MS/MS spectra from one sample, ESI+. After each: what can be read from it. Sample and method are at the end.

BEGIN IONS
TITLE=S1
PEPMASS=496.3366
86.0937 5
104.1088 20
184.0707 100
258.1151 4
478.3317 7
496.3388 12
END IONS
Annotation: Composition C24H51NO7P+; not identified further. This scan alone may not settle the call. It comes off at 2.9 min.

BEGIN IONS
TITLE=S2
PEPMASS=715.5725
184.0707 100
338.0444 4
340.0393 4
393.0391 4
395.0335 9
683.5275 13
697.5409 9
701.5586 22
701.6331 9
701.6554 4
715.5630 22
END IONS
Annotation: Ion formula probably C40H80N2O6P+. It comes off at 2.9 min.

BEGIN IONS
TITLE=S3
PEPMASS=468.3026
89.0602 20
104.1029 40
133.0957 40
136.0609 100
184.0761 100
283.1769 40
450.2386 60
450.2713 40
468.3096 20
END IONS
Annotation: Composition C22H47NO7P+; not identified further. This scan alone may not settle the call. Confidence 0.94. The spectrum may be mixed. It comes off at 2.9 min.
Peak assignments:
468.3096 precursor
184.0761 C12H10NO+
136.0609 C4H10NO4+
89.0602 C4H9O2+

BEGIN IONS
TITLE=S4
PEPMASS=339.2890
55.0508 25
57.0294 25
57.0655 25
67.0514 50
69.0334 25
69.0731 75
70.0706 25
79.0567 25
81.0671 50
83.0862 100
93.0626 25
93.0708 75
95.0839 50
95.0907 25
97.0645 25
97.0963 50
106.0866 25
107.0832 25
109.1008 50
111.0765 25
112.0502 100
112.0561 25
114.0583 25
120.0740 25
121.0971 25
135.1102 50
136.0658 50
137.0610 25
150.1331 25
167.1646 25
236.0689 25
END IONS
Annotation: Fragments with one fitting formula: 106.0866 C4H12NO2+, 93.0708 C7H9+, 83.0862 C6H11+. It comes off at 2.9 min.

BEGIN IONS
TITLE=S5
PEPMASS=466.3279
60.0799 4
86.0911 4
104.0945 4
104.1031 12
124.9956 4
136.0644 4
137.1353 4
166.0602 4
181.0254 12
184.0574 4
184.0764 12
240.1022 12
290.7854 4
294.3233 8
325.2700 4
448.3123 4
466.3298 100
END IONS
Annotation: Ion formula probably C23H49NO6P+. It comes off at 2.9 min.

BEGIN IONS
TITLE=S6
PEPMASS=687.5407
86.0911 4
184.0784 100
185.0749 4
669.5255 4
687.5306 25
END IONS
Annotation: Composition C38H76N2O6P+; not identified further. This scan alone may not settle the call. Some main peaks are unassigned, so the spectrum may be mixed. It comes off at 2.9 min.

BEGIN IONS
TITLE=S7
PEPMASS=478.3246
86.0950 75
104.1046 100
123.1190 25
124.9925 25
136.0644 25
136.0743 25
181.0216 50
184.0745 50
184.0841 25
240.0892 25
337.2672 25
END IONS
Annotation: Ion formula probably C24H49NO6P+. Likely class: Glycerophospholipids. Confidence 0.61. It comes off at 2.9 min.
Peak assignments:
136.0743 C8H10NO+
86.0950 C5H12N+

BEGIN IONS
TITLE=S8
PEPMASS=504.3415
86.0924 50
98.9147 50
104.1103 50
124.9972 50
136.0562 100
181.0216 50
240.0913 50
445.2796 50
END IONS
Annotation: Ion formula probably C26H51NO6P+. This ion alone may not settle the call. It comes off at 2.9 min.

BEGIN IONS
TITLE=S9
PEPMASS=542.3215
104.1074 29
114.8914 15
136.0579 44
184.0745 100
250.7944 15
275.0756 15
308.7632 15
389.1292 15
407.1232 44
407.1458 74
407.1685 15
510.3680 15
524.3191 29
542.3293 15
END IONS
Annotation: Composition C26H50NNaO7P+; not identified further. This ion alone may not settle the call. It comes off at 2.9 min.

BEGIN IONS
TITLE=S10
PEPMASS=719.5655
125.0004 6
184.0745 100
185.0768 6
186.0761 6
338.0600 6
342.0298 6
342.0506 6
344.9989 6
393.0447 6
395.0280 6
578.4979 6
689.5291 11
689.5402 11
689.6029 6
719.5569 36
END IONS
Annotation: Ion C39H80N2O7P+, likely [M+H]+ of C39H79N2O7P; structure open. Confidence 0.86. It comes off at 2.9 min.
Peak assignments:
125.0004 C2H6O4P+

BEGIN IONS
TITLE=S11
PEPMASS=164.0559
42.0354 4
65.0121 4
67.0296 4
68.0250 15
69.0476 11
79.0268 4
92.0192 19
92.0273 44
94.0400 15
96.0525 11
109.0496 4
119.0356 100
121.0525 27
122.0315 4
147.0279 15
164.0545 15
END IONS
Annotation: Tentatively Pterin, Nc1nc(O)c2nccnc2n1 (C6H5N5O, [M+H]+). This scan alone may not settle the call. Confidence 0.59. It comes off at 2.9 min.
Peak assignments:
119.0356 C5H3N4+ loss of CH3NO
94.0400 C4H4N3+ loss of C2H2N2O
Structure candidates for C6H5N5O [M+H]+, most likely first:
Pterin, Nc1nc(O)c2nccnc2n1, p=59%
7H-purine-6-carboxamide, NC(=O)c1ncnc2nc[nH]c12, p=3%
not listed, p=38%

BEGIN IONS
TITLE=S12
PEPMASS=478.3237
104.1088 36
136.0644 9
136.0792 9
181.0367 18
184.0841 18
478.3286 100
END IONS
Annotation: Composition C24H49NO6P+; not identified further. This scan alone may not settle the call. It comes off at 3.0 min.

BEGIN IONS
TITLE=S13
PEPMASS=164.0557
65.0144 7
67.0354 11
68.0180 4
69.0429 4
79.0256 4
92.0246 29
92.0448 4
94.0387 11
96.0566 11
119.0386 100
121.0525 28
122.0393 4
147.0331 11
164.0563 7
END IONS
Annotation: Ion formula probably C6H6N5O+. This scan alone may not settle the call. Some main peaks are unassigned, so the spectrum may be mixed. It comes off at 3.0 min.

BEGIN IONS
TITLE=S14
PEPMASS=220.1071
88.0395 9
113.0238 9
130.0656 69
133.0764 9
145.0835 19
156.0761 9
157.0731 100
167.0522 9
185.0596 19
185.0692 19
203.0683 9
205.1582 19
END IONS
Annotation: Ion formula probably C11H14N3O2+. The call may need more than this one scan. It comes off at 3.0 min.

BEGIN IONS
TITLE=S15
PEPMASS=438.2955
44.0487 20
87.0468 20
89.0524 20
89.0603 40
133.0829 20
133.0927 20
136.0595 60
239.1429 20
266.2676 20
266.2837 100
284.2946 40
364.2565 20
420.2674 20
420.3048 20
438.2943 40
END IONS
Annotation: Probably LPE O-16:1, C21H44NO6P, as [M+H]+. This scan alone may not settle the call. Confidence 0.74. It comes off at 3.0 min.
Peak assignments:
438.2943 precursor
284.2946 C18H38NO+
266.2837 C18H36N+
239.1429 C17H19O+
44.0487 C2H6N+

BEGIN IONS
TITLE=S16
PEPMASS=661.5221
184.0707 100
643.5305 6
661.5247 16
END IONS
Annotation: Composition C36H74N2O6P+; not identified further. This scan alone may not settle the call. It comes off at 3.0 min.

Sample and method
Species: Homo sapiens
Acquired on: ABI Sciex 6600 TripleTOF
Genotype: circLARP2 knockout
Material: Cultured cells
Strain: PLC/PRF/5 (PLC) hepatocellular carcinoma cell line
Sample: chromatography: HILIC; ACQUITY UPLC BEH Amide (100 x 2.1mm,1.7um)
Title: A Mammalian Conserved Circular RNA CircLARP2 Regulates Hepatocellular Carcinoma Metastasis and Lipid Metabolism (Part 1)
Repository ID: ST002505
